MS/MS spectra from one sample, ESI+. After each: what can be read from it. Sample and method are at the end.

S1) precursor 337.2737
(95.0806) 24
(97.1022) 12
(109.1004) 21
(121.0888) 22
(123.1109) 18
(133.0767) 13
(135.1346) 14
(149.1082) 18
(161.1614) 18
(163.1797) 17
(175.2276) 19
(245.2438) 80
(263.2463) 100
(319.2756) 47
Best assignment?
Ion formula probably C21H37O3+. This scan alone may not settle the call. RT = 22.5 min

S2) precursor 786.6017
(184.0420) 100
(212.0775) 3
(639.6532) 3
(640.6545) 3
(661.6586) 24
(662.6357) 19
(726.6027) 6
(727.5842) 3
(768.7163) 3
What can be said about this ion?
Ion formula probably C44H85NO8P+. This scan alone may not settle the call. RT = 21.7 min

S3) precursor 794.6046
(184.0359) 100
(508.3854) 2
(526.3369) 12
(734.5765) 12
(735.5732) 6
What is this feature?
Ion formula probably C46H85NO7P+. This scan alone may not settle the call. RT = 21.5 min

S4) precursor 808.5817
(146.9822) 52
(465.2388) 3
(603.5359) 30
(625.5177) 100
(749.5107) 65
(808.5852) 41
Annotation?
Ion formula probably C44H84NNaO8P+. Likely class: Glycerophospholipids. Estimated probability 0.64. RT = 20.8 min.
Peaks:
  146.9822 C2H5NaO4P+
  603.5359 C39H71O4+
  749.5107 C41H75NaO8P+ (C3H9N lost)
  808.5852 C44H84NNaO8P+ precursor

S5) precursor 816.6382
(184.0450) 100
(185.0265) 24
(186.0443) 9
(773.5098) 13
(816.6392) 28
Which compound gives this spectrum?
Ion formula probably C46H89NO8P+. What was isolated is the M+2 isotope of that ion. RT = 22.4 min

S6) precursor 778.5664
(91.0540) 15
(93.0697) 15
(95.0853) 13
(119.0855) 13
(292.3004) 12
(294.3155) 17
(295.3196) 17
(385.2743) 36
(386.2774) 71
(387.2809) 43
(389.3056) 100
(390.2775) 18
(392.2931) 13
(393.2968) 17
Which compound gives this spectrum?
Low-mass fragments fit 119.0855 C9H11+, 95.0853 C7H11+, 93.0697 C7H9+, 91.0540 C7H7+. No confident formula. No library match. RT = 21.6 min

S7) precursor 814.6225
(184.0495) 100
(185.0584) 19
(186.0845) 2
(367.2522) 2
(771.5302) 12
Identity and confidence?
Ion formula probably C46H87NO8P+. What was isolated is the M+2 isotope of that ion. Estimated probability 0.59. RT = 21.6 min

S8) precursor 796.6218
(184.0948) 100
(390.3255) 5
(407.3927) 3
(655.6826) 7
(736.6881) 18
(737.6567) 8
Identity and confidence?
Ion formula probably C46H87NO7P+. This scan alone may not settle the call. RT = 21.9 min

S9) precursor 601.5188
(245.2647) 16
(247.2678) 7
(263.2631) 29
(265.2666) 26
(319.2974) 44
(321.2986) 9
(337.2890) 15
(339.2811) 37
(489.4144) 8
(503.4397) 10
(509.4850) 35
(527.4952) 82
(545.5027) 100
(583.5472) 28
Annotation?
Ion formula probably C39H69O4+. RT = 22.5 min

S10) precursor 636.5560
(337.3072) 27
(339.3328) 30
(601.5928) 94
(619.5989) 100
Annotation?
Ion formula probably C39H74NO5+. This scan alone may not settle the call. Some main peaks are unassigned, so the spectrum may be mixed. RT = 22.5 min

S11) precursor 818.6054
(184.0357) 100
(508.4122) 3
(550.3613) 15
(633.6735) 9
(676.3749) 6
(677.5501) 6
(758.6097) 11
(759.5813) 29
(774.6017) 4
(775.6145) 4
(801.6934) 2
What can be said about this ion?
Ion formula probably C48H85NO7P+. This scan alone may not settle the call. RT = 21.1 min

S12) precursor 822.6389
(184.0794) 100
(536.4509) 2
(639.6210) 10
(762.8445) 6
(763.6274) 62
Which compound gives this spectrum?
Ion formula probably C48H89NO7P+. This scan alone may not settle the call. Some main peaks are unassigned, so the spectrum may be mixed. RT = 21.7 min

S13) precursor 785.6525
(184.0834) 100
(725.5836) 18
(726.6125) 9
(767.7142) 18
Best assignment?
Likely the lipid SM 40:2;O2 (C45H89N2O6P, [M+H]+). This scan alone may not settle the call. Estimated probability 0.76. RT = 22.0 min.
Peaks:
  184.0834 C8H12N2O3+•
  725.5836 C43H82O6P+ (C2H8N2 lost)

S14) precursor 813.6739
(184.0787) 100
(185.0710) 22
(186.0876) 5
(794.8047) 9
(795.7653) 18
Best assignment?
Ion formula probably C47H92N2O6P+. What was isolated is the M+2 isotope of that ion. RT = 22.3 min

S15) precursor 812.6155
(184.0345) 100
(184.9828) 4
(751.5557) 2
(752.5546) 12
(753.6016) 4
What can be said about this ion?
The ion is C46H87NO8P+. This scan alone may not settle the call. RT = 21.1 min

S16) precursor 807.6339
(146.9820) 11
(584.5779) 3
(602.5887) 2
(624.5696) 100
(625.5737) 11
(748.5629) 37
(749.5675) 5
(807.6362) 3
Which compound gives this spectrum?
Tentatively the lipid SM 40:2;O2 (C45H89N2O6P, [M+Na]+). Estimated probability 0.51. RT = 22.2 min.
Peaks:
  146.9820 C2H5NaO4P+
  748.5629 C42H80NNaO6P+ (C3H9N lost)
  807.6362 C45H89N2NaO6P+ precursor

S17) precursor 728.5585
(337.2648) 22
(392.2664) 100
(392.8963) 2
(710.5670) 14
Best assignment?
Ion formula probably C41H79NO7P+. RT = 22.1 min

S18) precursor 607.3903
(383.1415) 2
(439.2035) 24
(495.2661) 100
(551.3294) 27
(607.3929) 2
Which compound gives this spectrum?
Ion C38H56O4P+, likely [M+H]+ of C38H55O4P; structure open. Likely class: Organic phosphoric acids and derivatives. Estimated probability 0.88. RT = 21.2 min.
Ranked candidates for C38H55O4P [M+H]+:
  0.16 CC(C)(C)c1ccc(OP(=O)(Oc2ccc(C(C)(C)C)cc2C(C)(C)C)Oc2ccc(C(C)(C)C)cc2C(C)(C)C)cc1 (in silico)
  0.04 (2-tert-butylphenyl) bis(2,4-ditert-butylphenyl) phosphate, CC(C)(C)c1ccc(OP(=O)(Oc2ccccc2C(C)(C)C)Oc2ccc(C(C)(C)C)cc2C(C)(C)C)c(C(C)(C)C)c1
  0.80 not listed
Peaks:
  439.2035 C26H32O4P+ (C12H24 lost)
  495.2661 C30H40O4P+ (C8H16 lost)
  551.3294 C34H48O4P+ (C4H8 lost)
  607.3929 C38H56O4P+ precursor

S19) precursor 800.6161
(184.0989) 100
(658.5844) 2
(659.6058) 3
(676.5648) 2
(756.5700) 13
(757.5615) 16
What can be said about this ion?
Ion formula probably C45H87NO8P+. Some main peaks are unassigned, so the spectrum may be mixed. RT = 21.6 min

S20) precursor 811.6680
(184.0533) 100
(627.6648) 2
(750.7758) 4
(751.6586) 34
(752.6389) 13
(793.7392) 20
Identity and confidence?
Ion formula probably C47H92N2O6P+. This scan alone may not settle the call. RT = 22.4 min

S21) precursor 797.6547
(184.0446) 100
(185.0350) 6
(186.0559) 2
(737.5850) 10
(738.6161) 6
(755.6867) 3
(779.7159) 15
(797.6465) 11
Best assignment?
Likely the lipid SM 41:3;O2 (C46H89N2O6P, [M+H]+). This scan alone may not settle the call. Estimated probability 0.73. RT = 21.6 min.
Peaks:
  737.5850 C44H82O6P+ (C2H8N2 lost)
  738.6161 C44H85NO5P+ (C2H5NO lost)
  797.6465 C46H90N2O6P+ precursor

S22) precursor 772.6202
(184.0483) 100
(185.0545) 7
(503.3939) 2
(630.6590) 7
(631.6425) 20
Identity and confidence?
Ion formula probably C44H87NO7P+. This scan alone may not settle the call. RT = 21.8 min

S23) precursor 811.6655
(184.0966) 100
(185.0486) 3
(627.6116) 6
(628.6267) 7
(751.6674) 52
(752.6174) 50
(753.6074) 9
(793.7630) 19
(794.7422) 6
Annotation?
Likely the lipid SM 42:3;O2 (C47H91N2O6P, [M+H]+). This scan alone may not settle the call. Estimated probability 0.71. RT = 22.1 min.
Peaks:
  184.0966 C9H14NO3+
  752.6174 C44H85N2O5P+•

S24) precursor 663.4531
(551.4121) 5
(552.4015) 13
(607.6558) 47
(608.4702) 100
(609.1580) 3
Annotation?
The ion is C42H64O4P+. This scan alone may not settle the call. Some main peaks are unassigned, so the spectrum may be mixed. RT = 21.1 min

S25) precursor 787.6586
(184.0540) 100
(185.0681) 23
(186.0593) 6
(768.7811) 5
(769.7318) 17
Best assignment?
Ion formula probably C45H90N2O6P+. What was isolated is the M+2 isotope of that ion. RT = 22.3 min

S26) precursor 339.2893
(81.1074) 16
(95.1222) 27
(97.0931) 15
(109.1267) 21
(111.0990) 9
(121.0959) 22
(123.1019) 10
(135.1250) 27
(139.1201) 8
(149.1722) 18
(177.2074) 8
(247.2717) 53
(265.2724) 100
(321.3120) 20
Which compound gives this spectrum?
The ion is C21H39O3+. This scan alone may not settle the call. RT = 22.5 min

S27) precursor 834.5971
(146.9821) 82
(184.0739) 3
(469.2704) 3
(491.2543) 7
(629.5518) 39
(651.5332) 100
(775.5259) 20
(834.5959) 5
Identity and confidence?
Ion formula probably C46H86NNaO8P+. Likely class: Glycerophospholipids. Estimated probability 0.59. RT = 21.3 min.
Peaks:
  146.9821 C2H5NaO4P+
  491.2543 C25H41NaO6P+
  629.5518 C41H73O4+
  775.5259 C43H77NaO8P+ (C3H9N lost)
  834.5959 C46H86NNaO8P+ precursor

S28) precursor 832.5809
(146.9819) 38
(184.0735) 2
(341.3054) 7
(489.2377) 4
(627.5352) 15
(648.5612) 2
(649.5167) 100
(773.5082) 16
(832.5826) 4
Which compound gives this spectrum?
Tentatively the lipid PC 38:4 (C46H84NO8P, [M+Na]+). Estimated probability 0.50. RT = 20.8 min.
Peaks:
  146.9819 C2H5NaO4P+
  341.3054 C21H41O3+
  489.2377 C25H39NaO6P+
  773.5082 C43H75NaO8P+ (C3H9N lost)
  832.5826 C46H84NNaO8P+ precursor

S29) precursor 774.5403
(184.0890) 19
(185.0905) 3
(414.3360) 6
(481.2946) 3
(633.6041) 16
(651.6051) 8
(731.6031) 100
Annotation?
The ion is C43H78NNaO7P+. Another ion of the same compound would help confirm this. Some main peaks are unassigned, so the spectrum may be mixed. RT = 21.9 min

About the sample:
Sample origin: Homo sapiens
Mass spectrometer: LTQ Velos ETD
Material: blood plasma
Clinical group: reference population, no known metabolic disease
Method: LC-MS/MS lipidomics positive mode
Title: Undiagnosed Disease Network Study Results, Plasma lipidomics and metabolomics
